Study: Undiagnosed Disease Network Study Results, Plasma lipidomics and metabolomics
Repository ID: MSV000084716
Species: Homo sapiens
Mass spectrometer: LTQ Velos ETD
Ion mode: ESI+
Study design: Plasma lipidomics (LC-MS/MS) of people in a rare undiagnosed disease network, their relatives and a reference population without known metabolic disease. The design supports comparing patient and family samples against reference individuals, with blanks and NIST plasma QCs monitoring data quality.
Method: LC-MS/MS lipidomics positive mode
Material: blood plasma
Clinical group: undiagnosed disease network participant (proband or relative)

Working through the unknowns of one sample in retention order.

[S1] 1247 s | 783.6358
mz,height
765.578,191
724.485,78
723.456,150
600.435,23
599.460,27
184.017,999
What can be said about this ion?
Ion formula C45H88N2O6P+; adduct and structure open. This scan alone may not settle the call.

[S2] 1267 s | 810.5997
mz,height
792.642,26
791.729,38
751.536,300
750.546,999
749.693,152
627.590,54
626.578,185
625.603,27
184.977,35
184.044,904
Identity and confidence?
C46H85NO8P+; most likely C46H84NO8P as [M+H]+. No structure assigned. Likely class: Glycerophospholipids. This scan alone may not settle the call.
Peak formulas, by exact mass: m/z 750.546 C43H77NO7P+ (loss of C3H8O)

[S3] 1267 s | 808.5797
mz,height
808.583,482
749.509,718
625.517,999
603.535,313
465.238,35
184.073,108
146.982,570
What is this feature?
Best ion formula, uncertain: C44H84NNaO8P+. Likely class: Glycerophospholipids.
Peak formulas, by exact mass: m/z 146.982 C2H5NaO4P+; m/z 603.535 C39H71O4+; m/z 749.509 C41H75NaO8P+ (loss of C3H9N); m/z 808.583 precursor

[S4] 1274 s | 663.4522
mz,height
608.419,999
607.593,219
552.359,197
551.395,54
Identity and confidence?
Ion formula C42H64O4P+; adduct and structure open. This scan alone may not settle the call.

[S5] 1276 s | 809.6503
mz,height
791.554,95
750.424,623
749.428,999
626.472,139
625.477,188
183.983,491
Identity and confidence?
Best ion formula, uncertain: C47H90N2O6P+. This scan alone may not settle the call. Much of the strong signal is not assigned to this ion.

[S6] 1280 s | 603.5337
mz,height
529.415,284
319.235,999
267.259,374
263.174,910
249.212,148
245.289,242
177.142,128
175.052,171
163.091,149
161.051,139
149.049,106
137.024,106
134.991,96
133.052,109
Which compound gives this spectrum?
Best ion formula, uncertain: C39H71O4+. Much of the strong signal is not assigned to this ion.

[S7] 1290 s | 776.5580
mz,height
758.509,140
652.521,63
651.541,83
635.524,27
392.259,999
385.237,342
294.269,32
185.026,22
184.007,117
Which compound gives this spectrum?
Ion formula C45H79NO7P+; adduct and structure open. Likely class: Glycerophospholipids. This scan alone may not settle the call.
Peak formulas, by exact mass: m/z 385.237 C24H33O4+; m/z 392.259 C26H34NO2+

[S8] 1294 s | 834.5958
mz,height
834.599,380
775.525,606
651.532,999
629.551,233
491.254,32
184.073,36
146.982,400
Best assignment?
Best ion formula, uncertain: C46H86NNaO8P+. Likely class: Glycerophospholipids.
Peak formulas, by exact mass: m/z 146.982 C2H5NaO4P+; m/z 629.551 C41H73O4+; m/z 775.525 C43H77NaO8P+ (loss of C3H9N); m/z 834.599 precursor

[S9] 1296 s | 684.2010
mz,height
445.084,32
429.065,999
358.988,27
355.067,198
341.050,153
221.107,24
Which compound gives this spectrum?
Likely siloxane background ion. This scan alone may not settle the call.

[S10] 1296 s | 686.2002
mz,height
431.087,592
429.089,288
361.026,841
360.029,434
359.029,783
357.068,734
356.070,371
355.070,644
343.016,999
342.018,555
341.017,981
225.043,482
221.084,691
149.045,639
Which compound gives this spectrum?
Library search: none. Formula: undetermined. Small ions: 149.045 C5H9O5+.

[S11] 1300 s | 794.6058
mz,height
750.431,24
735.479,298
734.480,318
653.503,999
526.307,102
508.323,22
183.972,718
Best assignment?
Best ion formula, uncertain: C46H85NO7P+. Much of the strong signal is not assigned to this ion.

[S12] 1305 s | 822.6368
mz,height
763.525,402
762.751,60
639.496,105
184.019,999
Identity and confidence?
Best ion formula, uncertain: C48H89NO7P+. This scan alone may not settle the call. Much of the strong signal is not assigned to this ion.

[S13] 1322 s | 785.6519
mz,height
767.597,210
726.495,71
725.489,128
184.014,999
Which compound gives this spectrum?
C45H90N2O6P+; most likely C45H89N2O6P as [M+H]+. No structure assigned.

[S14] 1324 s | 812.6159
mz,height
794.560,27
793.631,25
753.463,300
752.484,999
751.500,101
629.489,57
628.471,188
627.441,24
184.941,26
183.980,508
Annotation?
Ion formula C46H87NO8P+; adduct and structure open. This scan alone may not settle the call. Much of the strong signal is not assigned to this ion.

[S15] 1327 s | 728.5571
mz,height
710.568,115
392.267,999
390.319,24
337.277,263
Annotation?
Best ion formula, uncertain: C41H79NO7P+.

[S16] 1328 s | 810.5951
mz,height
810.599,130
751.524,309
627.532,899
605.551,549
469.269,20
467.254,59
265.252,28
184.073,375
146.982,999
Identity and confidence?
Best ion formula, uncertain: C44H86NNaO8P+. This scan alone may not settle the call.
Peak formulas, by exact mass: m/z 146.982 C2H5NaO4P+; m/z 467.254 C23H41NaO6P+; m/z 605.551 C39H73O4+; m/z 627.532 C39H72NaO4+; m/z 751.524 C41H77NaO8P+ (loss of C3H9N); m/z 810.599 precursor

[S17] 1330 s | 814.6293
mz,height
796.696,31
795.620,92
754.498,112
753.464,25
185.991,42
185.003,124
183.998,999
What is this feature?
Best ion formula, uncertain: C46H89NO8P+. This scan alone may not settle the call. Much of the strong signal is not assigned to this ion.

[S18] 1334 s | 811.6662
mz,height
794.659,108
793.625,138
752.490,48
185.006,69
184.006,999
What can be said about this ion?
Best ion formula, uncertain: C47H92N2O6P+. This scan alone may not settle the call.

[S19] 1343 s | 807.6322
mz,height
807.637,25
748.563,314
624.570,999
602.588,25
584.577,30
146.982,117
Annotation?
A weak lead: SM 40:2;O2, C45H89N2O6P, [M+Na]+.
Peak formulas, by exact mass: m/z 146.982 C2H5NaO4P+; m/z 624.570 C40H75NNaO2+; m/z 748.563 C42H80NNaO6P+ (loss of C3H9N); m/z 807.637 precursor

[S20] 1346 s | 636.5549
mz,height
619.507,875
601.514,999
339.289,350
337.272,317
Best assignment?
Ion formula C39H74NO5+; adduct and structure open. This scan alone may not settle the call.

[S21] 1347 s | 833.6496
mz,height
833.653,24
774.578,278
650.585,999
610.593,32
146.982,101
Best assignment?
Likely the lipid SM 42:3;O2 (C47H91N2O6P, [M+Na]+).
Peak formulas, by exact mass: m/z 146.982 C2H5NaO4P+; m/z 774.578 C44H82NNaO6P+ (loss of C3H9N); m/z 833.653 precursor

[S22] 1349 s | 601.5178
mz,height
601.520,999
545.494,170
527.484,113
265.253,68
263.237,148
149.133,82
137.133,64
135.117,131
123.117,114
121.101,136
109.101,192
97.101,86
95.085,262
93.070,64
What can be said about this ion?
Best ion formula, uncertain: C39H69O4+.
Peak formulas, by exact mass: m/z 93.070 C7H9+; m/z 95.085 C7H11+; m/z 97.101 C7H13+; m/z 109.101 C8H13+; m/z 121.101 C9H13+; m/z 123.117 C9H15+; m/z 135.117 C10H15+; m/z 137.133 C10H17+; m/z 149.133 C11H17+; m/z 263.237 C18H31O+; m/z 265.253 C18H33O+; m/z 527.484 C36H63O2+ (loss of C3H6O2); m/z 545.494 C36H65O3+ (loss of C3H4O); m/z 601.520 precursor

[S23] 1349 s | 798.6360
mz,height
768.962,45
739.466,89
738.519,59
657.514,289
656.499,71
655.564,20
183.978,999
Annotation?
Best ion formula, uncertain: C46H89NO7P+. This scan alone may not settle the call.

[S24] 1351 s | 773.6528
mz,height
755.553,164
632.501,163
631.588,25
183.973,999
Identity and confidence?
Best ion formula, uncertain: C44H90N2O6P+. This scan alone may not settle the call. Much of the strong signal is not assigned to this ion.

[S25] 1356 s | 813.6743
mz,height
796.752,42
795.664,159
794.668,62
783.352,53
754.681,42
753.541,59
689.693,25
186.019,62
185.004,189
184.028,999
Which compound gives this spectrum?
A weak lead: SM 42:3;O2, C47H91N2O6P, [M+H]+. What was isolated is the M+2 isotope of that ion.

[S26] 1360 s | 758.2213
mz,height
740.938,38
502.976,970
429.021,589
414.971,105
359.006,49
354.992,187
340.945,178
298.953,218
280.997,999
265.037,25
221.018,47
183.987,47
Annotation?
Likely siloxane background ion. This scan alone may not settle the call.

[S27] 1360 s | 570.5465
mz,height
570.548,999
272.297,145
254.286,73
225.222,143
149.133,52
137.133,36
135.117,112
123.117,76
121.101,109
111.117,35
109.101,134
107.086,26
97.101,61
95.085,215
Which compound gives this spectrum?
Best ion formula, uncertain: C35H72NO4+. This scan alone may not settle the call.
Peak formulas, by exact mass: m/z 95.085 C7H11+; m/z 97.101 C7H13+; m/z 107.086 C8H11+; m/z 109.101 C8H13+; m/z 111.117 C8H15+; m/z 121.101 C9H13+; m/z 123.117 C9H15+; m/z 135.117 C10H15+; m/z 137.133 C10H17+; m/z 149.133 C11H17+; m/z 225.222 C15H29O+; m/z 570.548 precursor

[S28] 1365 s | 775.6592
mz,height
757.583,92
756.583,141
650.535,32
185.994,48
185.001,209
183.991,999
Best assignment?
A weak lead: PE-Cer 42:1;O2, C44H89N2O6P, [M+H]+. What was isolated is the M+2 isotope of that ion.

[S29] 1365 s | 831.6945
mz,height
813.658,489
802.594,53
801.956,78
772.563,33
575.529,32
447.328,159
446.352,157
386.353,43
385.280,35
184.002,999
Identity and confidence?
Best ion formula, uncertain: C47H96N2O7P+. This scan alone may not settle the call.
